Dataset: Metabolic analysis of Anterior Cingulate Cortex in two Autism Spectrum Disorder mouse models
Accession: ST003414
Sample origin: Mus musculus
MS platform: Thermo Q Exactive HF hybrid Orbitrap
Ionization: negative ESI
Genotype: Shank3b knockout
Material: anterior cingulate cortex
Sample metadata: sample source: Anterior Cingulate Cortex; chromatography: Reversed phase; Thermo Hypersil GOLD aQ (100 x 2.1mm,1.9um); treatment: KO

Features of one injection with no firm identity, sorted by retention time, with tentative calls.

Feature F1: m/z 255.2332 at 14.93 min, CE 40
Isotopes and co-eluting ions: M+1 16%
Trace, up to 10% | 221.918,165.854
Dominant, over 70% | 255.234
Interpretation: Tentative composition C16H31O2-. May be an in-source fragment.

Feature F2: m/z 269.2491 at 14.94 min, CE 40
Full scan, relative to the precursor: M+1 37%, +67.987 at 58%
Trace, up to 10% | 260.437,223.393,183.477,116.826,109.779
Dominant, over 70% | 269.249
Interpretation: Tentative composition C17H33O2-. A better scan would help confirm this.

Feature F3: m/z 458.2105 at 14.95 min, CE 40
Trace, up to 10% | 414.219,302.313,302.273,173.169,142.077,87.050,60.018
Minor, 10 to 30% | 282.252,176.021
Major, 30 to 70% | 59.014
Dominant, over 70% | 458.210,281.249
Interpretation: Mass differences fit CO2 to 414.219. No formula scored well. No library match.
